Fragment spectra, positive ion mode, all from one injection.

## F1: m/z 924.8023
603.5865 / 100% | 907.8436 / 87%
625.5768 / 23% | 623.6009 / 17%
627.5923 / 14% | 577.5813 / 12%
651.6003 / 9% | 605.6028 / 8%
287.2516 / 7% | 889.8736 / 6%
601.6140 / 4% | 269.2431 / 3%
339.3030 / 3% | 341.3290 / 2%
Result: Tentative composition C59H106NO6+. Elutes at 27.7 min.

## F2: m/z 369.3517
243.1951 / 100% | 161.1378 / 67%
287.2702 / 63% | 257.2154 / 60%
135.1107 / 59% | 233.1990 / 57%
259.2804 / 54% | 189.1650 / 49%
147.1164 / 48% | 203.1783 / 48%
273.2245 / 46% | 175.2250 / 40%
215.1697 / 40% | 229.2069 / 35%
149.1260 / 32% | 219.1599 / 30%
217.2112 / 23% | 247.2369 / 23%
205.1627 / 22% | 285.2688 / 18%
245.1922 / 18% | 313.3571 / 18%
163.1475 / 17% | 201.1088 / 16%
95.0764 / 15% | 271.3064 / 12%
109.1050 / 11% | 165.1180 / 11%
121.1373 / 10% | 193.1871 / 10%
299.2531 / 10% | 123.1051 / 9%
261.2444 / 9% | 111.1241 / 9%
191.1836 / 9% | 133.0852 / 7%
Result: The ion is C27H45+. A better scan would help confirm this. Some main peaks are unassigned, so the spectrum may be mixed. Elutes at 27.7 min.

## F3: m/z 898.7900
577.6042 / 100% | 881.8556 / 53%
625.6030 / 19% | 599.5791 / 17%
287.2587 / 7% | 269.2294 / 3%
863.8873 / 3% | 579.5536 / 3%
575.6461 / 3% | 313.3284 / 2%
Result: Peaks explained: 599.5791 C41H75O2+, 287.2587 C17H35O3+. Tentative composition C57H104NO6+. Elutes at 27.7 min.

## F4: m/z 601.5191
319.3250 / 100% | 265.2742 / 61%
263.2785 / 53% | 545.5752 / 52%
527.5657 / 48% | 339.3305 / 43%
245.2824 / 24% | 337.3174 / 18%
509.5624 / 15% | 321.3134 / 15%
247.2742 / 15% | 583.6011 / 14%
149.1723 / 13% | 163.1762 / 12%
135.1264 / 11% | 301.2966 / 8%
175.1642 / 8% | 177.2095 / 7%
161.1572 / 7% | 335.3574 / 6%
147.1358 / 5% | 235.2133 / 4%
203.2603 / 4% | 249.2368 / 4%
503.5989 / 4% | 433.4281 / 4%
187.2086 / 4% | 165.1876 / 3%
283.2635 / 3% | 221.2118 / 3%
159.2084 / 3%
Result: Tentative composition C39H69O4+. A better scan would help confirm this. Elutes at 27.7 min.

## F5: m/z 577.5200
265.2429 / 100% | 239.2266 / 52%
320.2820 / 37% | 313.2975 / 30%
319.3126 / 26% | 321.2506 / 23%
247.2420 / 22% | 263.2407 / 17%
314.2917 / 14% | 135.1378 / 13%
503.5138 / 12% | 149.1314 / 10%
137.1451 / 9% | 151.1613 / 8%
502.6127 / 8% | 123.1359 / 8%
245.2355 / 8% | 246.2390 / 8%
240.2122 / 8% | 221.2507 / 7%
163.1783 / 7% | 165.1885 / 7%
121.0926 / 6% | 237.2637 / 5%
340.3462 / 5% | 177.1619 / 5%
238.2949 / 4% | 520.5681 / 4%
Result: The ion is C37H69O4+. A better scan would help confirm this. Elutes at 27.8 min.

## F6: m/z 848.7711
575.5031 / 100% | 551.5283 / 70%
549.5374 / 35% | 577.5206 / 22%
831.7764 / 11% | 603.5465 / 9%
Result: The ion is C53H102NO6+. A better scan would help confirm this. (p = 0.96). Elutes at 27.8 min.

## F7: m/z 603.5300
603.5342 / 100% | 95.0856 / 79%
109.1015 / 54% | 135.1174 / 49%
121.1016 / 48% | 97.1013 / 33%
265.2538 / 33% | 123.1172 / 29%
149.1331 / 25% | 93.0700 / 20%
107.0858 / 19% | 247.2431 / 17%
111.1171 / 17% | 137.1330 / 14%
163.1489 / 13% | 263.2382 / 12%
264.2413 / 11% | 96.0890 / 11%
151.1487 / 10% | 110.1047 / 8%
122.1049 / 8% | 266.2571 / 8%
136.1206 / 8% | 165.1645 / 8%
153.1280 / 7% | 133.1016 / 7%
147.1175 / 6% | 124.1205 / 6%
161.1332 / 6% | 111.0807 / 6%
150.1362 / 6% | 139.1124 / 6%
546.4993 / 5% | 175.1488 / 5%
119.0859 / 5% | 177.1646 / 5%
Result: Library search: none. Candidate ion formulas, none certain: C34H71N2O6+ 0.30. Low-mass fragments fit 149.1331 C11H17+, 135.1174 C10H15+, 123.1172 C9H15+, 121.1016 C9H13+, 109.1015 C8H13+, 97.1013 C7H13+, 95.0856 C7H11+, 93.0700 C7H9+. Elutes at 27.8 min.

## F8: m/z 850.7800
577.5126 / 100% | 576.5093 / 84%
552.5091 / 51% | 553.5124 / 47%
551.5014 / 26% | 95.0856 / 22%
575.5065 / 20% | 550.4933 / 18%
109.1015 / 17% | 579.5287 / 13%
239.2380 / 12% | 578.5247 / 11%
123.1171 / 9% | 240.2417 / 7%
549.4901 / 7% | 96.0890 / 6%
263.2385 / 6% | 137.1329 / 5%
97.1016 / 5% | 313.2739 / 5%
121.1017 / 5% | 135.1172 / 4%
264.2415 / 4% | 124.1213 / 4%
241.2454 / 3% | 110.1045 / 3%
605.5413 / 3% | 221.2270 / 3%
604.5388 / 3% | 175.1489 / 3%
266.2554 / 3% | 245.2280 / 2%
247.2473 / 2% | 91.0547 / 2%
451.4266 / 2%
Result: The ion is C53H102NO6+. What was isolated is the M+2 isotope of that ion. Elutes at 27.8 min.

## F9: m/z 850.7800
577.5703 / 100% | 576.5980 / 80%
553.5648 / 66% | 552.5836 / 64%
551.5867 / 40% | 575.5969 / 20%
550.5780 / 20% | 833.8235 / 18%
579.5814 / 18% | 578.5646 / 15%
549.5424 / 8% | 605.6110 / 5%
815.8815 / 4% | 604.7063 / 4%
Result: Tentative composition C53H102NO6+. What was isolated is the M+2 isotope of that ion. Elutes at 27.8 min.

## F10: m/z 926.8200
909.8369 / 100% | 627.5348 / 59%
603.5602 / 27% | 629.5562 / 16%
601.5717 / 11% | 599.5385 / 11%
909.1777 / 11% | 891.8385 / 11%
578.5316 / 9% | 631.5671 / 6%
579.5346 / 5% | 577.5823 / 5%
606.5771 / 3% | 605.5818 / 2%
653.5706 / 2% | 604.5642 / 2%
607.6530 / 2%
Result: Assigned ions: 631.5671 C41H75O4+, 627.5348 C41H71O4+, 579.5346 C37H71O4+, 578.5316 C40H68NO+. The ion is C59H108NO6+. Elutes at 27.8 min.

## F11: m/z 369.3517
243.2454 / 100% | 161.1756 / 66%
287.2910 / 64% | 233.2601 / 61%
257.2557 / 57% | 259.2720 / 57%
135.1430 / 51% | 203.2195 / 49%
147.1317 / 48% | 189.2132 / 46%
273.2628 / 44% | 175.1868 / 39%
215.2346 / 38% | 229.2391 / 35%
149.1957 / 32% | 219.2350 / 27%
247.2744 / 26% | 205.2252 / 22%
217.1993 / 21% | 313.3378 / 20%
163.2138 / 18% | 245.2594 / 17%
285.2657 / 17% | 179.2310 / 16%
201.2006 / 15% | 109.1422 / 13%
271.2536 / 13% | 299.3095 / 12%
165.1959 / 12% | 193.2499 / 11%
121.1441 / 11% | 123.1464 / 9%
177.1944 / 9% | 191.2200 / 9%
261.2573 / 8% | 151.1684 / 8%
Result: The ion is C27H45+. A better scan would help confirm this. Some main peaks are unassigned, so the spectrum may be mixed. Elutes at 27.9 min.

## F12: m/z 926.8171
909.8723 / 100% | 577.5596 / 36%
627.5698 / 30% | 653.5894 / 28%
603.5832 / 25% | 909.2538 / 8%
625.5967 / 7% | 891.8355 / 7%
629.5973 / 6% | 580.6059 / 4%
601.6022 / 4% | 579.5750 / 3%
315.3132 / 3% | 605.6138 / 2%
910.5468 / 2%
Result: Tentative composition C59H108NO6+. Elutes at 28.0 min.

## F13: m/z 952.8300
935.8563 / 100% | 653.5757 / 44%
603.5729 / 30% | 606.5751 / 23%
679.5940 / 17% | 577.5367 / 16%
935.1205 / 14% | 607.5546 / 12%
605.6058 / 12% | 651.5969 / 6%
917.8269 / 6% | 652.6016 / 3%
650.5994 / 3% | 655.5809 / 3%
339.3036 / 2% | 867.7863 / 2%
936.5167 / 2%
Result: The ion is C61H110NO6+. Likely class: Glycerolipids. A better scan would help confirm this. (p = 0.92). Elutes at 28.0 min.

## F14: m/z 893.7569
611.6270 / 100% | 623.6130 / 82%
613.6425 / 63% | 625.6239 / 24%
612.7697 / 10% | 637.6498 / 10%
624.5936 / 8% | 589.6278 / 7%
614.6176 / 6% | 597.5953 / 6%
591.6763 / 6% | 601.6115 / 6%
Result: The ion is C56H102NaO6+. A better scan would help confirm this. Elutes at 28.0 min.

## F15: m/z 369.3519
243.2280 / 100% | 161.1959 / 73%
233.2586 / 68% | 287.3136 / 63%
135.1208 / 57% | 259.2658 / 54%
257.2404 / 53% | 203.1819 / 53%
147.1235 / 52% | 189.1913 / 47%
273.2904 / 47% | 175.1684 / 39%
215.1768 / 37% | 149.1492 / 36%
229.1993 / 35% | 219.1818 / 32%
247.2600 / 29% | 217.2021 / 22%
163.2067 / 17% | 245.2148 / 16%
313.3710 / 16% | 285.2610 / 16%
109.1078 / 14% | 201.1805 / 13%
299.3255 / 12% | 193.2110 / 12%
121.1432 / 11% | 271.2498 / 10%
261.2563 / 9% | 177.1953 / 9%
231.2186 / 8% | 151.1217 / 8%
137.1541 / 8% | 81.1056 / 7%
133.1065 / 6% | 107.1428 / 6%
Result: Tentative composition C27H45+. A better scan would help confirm this. Some main peaks are unassigned, so the spectrum may be mixed. Elutes at 28.0 min.

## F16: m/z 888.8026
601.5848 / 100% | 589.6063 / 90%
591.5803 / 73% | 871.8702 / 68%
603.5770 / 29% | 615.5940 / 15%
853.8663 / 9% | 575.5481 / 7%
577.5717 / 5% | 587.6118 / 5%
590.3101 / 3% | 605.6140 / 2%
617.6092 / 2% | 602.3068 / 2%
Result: Peaks explained: 615.5940 C38H79O5+, 587.6118 C41H79O+. Tentative composition C56H106NO6+. Elutes at 28.1 min.

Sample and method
Organism: Homo sapiens
Mass spectrometer: LTQ Velos ETD
Material: blood plasma
Clinical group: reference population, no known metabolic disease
Method: LC-MS/MS lipidomics positive mode
Project: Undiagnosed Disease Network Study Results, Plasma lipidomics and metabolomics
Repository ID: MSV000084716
